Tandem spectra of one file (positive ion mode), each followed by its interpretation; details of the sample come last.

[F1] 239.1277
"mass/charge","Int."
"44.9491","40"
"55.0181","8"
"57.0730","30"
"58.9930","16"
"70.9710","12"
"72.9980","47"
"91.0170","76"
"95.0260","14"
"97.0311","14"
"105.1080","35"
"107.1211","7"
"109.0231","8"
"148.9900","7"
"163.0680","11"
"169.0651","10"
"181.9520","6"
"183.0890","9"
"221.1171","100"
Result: Ion formula C13H19O4+; adduct and structure open. It comes off at 57.7 min.

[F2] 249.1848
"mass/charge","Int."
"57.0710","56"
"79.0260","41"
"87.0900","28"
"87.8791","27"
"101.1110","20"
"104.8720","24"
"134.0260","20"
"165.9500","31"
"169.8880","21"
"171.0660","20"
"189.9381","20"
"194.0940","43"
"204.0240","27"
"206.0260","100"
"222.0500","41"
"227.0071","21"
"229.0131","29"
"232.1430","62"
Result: Best ion formula, uncertain: C16H25O2+. This scan alone may not settle the call. Much of the strong signal is not assigned to this ion. It comes off at 57.6 min.

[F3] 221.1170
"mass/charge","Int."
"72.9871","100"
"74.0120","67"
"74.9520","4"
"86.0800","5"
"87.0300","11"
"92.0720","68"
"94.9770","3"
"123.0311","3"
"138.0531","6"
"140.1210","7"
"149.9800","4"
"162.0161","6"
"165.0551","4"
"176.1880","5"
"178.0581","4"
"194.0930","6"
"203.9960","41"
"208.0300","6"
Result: Best ion formula, uncertain: C13H17O3+. This ion alone may not settle the call. Much of the strong signal is not assigned to this ion. It comes off at 57.7 min.

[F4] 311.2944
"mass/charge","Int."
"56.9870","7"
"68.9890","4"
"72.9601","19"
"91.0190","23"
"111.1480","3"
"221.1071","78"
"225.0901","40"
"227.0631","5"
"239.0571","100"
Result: Best ion formula, uncertain: C20H39O2+. Much of the strong signal is not assigned to this ion. It comes off at 57.6 min.

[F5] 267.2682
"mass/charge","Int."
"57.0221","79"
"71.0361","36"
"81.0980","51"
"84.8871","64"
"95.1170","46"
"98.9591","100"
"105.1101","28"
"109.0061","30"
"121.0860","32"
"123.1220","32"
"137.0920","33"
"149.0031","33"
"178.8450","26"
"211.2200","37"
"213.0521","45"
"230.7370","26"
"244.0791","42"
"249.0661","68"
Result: No confident match or formula. It comes off at 57.5 min.

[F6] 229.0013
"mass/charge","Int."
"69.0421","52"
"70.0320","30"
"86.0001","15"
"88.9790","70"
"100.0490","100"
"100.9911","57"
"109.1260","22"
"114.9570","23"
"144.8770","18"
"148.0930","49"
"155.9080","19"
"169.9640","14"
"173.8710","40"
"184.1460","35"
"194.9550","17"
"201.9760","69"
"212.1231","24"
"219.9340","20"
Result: Not annotated. It comes off at 57.7 min.

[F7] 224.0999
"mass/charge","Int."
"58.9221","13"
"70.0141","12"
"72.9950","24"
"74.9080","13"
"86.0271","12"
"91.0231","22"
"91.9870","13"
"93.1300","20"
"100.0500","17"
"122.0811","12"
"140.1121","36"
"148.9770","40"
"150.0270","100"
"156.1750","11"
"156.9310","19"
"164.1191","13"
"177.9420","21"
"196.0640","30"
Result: No annotation. It comes off at 57.6 min.

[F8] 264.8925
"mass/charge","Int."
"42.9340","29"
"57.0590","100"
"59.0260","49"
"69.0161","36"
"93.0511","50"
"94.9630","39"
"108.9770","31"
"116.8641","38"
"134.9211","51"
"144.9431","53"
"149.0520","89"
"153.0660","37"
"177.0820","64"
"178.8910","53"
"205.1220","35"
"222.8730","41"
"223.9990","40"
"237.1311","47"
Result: Mass differences fit C3H2O3 to 178.8910. It comes off at 57.7 min.

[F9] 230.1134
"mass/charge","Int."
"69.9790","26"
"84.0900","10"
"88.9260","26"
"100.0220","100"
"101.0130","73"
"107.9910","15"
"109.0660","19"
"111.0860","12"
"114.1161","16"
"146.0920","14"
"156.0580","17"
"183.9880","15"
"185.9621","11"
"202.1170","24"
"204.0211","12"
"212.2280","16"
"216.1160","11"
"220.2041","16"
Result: Mass differences fit CO to 202.1170. It comes off at 57.6 min.

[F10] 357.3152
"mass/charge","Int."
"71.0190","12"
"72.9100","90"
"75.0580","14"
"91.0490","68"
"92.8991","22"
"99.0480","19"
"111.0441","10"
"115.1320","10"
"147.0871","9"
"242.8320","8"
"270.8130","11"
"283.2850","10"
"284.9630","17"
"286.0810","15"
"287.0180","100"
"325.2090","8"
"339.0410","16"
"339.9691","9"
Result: Unassigned. It comes off at 57.7 min.

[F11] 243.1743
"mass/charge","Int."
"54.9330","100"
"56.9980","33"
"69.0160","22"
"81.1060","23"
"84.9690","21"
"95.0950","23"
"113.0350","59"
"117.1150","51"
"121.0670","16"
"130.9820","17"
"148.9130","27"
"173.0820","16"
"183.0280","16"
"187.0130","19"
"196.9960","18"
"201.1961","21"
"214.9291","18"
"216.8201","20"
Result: Unknown. It comes off at 57.7 min.

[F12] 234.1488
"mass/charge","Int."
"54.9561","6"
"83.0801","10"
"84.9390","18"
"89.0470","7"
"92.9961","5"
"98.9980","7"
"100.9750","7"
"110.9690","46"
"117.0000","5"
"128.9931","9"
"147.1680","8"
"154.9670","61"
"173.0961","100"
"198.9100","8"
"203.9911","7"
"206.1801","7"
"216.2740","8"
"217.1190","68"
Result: Ion formula C14H20NO2+; adduct and structure open. It comes off at 57.6 min.

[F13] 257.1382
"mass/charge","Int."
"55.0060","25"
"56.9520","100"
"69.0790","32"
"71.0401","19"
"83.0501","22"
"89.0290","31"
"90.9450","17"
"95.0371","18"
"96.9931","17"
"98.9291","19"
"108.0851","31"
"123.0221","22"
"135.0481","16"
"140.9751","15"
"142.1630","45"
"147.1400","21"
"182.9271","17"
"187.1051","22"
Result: No annotation. It comes off at 57.6 min.

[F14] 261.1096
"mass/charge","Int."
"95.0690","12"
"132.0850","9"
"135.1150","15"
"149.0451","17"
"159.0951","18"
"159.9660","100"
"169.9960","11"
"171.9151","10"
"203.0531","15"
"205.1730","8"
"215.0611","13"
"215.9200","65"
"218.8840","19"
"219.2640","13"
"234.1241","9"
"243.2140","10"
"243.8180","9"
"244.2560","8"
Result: Best ion formula, uncertain: C13H18NaO4+. This ion alone may not settle the call. Much of the strong signal is not assigned to this ion. It comes off at 57.6 min.

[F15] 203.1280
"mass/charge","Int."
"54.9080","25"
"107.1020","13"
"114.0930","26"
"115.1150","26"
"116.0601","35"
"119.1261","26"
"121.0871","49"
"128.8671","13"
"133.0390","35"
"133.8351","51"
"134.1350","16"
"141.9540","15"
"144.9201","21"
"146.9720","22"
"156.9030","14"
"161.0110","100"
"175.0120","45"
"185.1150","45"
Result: Best ion formula, uncertain: C10H19O4+. It comes off at 57.5 min.

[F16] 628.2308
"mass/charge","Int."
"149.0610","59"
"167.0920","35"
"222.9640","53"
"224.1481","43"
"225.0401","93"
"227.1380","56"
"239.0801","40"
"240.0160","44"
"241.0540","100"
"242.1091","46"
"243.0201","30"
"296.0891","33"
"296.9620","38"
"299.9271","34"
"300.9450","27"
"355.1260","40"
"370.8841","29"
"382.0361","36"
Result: No annotation. It comes off at 57.6 min.

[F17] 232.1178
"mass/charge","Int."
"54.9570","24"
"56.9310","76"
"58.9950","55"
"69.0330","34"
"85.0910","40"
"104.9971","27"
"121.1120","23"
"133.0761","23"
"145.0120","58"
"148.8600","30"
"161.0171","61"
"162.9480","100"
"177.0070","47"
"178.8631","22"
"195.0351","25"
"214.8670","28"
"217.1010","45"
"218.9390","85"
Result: Best ion formula, uncertain: C10H18NO5+. Much of the strong signal is not assigned to this ion. It comes off at 57.7 min.

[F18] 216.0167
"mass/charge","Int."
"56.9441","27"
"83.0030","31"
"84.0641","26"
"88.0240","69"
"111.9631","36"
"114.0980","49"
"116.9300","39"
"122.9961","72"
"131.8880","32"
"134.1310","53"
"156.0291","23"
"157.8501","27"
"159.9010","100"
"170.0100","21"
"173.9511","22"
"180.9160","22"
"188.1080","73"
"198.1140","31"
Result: Mass differences fit CH2O2 to 170.0100. It comes off at 57.8 min.

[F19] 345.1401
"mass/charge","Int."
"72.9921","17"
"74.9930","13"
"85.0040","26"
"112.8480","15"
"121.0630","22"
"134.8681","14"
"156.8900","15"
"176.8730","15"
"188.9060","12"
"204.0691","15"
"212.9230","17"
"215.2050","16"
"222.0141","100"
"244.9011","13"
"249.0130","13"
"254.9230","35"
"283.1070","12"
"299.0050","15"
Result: Unassigned. It comes off at 57.5 min.

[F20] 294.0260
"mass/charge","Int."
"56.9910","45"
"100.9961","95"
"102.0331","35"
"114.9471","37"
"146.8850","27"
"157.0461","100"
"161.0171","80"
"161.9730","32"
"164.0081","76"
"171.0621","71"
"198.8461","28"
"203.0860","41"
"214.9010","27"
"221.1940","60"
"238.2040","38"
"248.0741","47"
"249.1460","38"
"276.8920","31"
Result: Not annotated. It comes off at 57.6 min.

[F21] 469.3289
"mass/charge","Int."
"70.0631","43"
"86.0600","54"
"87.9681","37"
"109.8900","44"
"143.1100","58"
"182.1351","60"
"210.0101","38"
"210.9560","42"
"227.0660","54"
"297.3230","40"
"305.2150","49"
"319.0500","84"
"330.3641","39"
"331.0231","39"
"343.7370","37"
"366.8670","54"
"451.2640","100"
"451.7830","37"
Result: Best ion formula, uncertain: C28H46NaO4+. This ion alone may not settle the call. It comes off at 57.6 min.

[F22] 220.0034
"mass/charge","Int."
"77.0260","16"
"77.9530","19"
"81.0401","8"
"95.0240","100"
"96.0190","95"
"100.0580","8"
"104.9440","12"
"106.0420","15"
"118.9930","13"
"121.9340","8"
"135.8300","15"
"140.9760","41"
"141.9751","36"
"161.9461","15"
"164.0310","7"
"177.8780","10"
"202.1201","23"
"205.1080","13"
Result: Not annotated. It comes off at 57.7 min.

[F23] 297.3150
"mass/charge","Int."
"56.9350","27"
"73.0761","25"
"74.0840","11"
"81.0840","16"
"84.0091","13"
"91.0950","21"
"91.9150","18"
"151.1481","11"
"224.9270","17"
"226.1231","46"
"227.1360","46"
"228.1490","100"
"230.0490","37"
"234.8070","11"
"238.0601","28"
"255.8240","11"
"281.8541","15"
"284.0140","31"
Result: Not annotated. It comes off at 57.7 min.

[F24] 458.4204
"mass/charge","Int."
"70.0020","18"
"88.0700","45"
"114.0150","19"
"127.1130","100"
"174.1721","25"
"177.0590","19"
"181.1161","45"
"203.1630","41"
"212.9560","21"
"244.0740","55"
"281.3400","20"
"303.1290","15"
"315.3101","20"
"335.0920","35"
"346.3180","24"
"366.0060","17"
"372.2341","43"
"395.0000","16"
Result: Best ion formula, uncertain: C27H56NO4+. Much of the strong signal is not assigned to this ion. It comes off at 57.7 min.

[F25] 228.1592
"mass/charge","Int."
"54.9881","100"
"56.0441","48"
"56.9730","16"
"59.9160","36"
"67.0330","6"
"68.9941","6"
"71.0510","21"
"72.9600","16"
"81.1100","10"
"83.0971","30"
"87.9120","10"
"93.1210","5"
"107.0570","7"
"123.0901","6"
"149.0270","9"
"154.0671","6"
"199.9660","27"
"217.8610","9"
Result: Best ion formula, uncertain: C12H22NO3+. It comes off at 57.5 min.

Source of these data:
Species: Homo sapiens
Instrument: Orbitrap Eclipse
Method: MS/MS in quadrupole linear ion trap
Material: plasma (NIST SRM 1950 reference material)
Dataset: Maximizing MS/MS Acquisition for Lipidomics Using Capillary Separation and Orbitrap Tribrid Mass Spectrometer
